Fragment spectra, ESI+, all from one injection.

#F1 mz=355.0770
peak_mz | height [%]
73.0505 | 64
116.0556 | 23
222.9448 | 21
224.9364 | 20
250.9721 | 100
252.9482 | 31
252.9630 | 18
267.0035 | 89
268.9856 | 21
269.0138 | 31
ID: Likely inorganic or metal-containing ion. This scan alone may not settle the call. Observed at 801 s.

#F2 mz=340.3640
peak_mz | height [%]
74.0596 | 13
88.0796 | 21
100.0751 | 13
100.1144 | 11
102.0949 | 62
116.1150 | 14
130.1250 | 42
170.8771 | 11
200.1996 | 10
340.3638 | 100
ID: No formula scored well. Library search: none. Observed at 879 s.

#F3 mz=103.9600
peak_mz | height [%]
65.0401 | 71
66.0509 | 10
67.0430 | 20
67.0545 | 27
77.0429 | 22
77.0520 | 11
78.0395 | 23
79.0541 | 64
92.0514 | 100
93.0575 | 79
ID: No formula scored well. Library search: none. Observed at 1000 s.

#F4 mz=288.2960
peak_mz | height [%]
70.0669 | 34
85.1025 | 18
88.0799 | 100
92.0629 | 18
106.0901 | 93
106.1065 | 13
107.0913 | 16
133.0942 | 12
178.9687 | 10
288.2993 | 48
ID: Fragments with one fitting formula: 85.1025 C6H13+. No formula scored well. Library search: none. Observed at 894 s.

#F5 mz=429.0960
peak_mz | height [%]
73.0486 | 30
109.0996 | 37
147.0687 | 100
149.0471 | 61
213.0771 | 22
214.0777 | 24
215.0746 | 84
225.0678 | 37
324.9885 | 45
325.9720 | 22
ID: No formula scored well. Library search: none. Observed at 957 s.

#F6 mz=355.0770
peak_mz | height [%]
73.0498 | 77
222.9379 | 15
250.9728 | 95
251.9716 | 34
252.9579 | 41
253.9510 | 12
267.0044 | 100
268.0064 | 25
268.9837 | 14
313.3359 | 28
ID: Likely inorganic or metal-containing ion. Observed at 796 s.

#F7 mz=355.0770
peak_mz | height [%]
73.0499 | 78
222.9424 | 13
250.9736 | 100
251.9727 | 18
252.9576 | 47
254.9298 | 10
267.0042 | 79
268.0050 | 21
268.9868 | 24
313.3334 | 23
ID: Likely inorganic or metal-containing ion. Observed at 795 s.

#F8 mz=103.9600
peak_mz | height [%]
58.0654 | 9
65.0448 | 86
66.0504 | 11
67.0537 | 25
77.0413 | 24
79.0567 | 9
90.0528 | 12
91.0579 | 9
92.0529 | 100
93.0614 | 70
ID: No formula scored well. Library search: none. Observed at 994 s.

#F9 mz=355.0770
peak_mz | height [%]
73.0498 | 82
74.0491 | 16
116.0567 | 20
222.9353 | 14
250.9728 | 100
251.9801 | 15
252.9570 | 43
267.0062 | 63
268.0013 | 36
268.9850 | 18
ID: Likely inorganic or metal-containing ion. Observed at 802 s.

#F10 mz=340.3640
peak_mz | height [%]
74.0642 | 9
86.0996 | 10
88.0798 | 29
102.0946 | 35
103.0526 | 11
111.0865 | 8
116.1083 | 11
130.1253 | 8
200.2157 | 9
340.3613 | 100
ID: Fragments with one fitting formula: 116.1083 C6H14NO+. No formula scored well. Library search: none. Observed at 877 s.

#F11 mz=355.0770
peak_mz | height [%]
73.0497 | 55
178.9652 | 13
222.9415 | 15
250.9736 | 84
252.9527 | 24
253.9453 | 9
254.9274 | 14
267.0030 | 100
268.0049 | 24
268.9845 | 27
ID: Likely inorganic or metal-containing ion. Observed at 800 s.

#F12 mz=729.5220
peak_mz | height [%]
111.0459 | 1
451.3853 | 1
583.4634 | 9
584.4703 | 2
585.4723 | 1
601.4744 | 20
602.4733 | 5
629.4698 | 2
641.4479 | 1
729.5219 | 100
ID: Losses from the precursor: C6H10O4 to 583.4634. Ranked ion formulas (unconfirmed): C39H74N2O8P+, score 0.22. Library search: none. Observed at 890 s.

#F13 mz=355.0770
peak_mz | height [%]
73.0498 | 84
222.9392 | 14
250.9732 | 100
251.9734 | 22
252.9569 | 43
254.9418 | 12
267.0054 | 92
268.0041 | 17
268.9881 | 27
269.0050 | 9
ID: Likely inorganic or metal-containing ion. Observed at 793 s.

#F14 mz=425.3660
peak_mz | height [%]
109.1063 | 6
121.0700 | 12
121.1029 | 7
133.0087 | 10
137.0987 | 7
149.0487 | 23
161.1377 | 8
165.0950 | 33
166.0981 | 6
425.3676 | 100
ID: No formula scored well. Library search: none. Observed at 822 s.

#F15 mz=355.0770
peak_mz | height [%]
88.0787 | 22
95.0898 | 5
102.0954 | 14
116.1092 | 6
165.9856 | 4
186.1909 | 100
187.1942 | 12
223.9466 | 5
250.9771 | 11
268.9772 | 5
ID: Likely inorganic or metal-containing ion. This scan alone may not settle the call. Observed at 807 s.

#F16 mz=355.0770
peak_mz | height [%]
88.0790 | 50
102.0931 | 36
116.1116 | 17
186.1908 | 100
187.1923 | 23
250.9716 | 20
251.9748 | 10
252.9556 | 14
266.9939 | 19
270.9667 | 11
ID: Likely inorganic or metal-containing ion. This scan alone may not settle the call. Observed at 808 s.

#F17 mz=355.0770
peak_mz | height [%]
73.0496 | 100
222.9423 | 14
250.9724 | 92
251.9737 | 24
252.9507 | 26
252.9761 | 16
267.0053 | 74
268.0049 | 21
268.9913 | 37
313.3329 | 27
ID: Likely inorganic or metal-containing ion. Observed at 798 s.

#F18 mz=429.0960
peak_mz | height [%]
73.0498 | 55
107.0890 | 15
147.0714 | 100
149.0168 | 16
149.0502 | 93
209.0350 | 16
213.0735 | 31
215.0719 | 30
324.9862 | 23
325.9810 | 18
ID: No formula scored well. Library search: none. Observed at 971 s.

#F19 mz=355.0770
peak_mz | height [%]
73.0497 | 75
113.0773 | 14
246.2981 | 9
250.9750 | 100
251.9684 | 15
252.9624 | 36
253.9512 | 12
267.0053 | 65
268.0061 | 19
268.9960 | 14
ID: Likely inorganic or metal-containing ion. Observed at 799 s.

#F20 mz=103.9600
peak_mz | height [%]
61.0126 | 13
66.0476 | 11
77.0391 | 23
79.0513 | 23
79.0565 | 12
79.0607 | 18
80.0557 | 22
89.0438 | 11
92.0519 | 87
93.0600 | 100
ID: No formula scored well. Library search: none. Observed at 1001 s.

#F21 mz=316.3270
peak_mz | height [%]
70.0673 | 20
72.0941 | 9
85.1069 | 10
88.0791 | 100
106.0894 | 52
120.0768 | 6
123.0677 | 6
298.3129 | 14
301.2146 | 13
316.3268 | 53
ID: No formula scored well. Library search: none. Observed at 987 s.

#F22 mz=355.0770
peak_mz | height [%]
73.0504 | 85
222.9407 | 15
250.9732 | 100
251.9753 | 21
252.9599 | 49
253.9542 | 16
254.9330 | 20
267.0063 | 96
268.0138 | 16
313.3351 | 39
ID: Likely inorganic or metal-containing ion. Observed at 797 s.

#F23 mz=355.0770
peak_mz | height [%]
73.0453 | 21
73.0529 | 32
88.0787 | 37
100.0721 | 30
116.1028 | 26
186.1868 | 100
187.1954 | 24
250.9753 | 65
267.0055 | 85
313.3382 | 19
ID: Likely inorganic or metal-containing ion. This scan alone may not settle the call. Observed at 805 s.

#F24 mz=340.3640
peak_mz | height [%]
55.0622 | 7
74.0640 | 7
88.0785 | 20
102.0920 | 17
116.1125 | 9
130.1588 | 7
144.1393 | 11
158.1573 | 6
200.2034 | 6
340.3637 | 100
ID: Fragments with one fitting formula: 102.0920 C5H12NO+. No formula scored well. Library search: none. Observed at 878 s.

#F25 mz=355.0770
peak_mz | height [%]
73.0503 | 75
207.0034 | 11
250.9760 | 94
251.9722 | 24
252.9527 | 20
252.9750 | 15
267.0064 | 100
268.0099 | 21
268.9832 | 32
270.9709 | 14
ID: Likely inorganic or metal-containing ion. Observed at 800 s.

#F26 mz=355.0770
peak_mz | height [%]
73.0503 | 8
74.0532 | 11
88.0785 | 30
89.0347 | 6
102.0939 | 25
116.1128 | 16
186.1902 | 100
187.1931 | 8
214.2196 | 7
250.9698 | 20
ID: Likely inorganic or metal-containing ion. This scan alone may not settle the call. Observed at 807 s.

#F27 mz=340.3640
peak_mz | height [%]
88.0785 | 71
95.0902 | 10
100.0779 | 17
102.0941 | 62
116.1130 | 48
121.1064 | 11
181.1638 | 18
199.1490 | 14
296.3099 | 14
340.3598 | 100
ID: No formula scored well. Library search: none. Observed at 878 s.

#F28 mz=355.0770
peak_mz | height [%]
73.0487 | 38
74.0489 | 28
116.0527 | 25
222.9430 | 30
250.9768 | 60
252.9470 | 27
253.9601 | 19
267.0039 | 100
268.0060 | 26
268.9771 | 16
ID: Likely inorganic or metal-containing ion. This scan alone may not settle the call. Observed at 803 s.

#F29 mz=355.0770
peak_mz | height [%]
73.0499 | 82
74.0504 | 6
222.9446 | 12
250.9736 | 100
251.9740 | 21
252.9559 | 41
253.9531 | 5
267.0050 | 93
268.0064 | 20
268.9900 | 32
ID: Likely inorganic or metal-containing ion. Observed at 792 s.

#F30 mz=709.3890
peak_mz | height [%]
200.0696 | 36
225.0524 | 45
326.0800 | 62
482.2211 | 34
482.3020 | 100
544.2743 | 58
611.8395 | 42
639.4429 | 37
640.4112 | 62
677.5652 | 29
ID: No formula scored well. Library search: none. Observed at 952 s.

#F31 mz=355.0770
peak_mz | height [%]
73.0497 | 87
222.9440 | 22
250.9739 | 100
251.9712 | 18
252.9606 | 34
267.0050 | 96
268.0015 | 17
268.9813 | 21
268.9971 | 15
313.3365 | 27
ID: Likely inorganic or metal-containing ion. Observed at 798 s.

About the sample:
Species: Bacillus velezensis and Rhizoctonia solani
Acquired on: Xevo G2 Q-Tof
Preparation in this study: Extracts from agar cultures analysed by LC-MS on a Xevo G2 Q-Tof, centroid data; three injections per sample.
Run details: treatment: co-culture with R. solani; setting: co-culture zone, pathogen side
Study: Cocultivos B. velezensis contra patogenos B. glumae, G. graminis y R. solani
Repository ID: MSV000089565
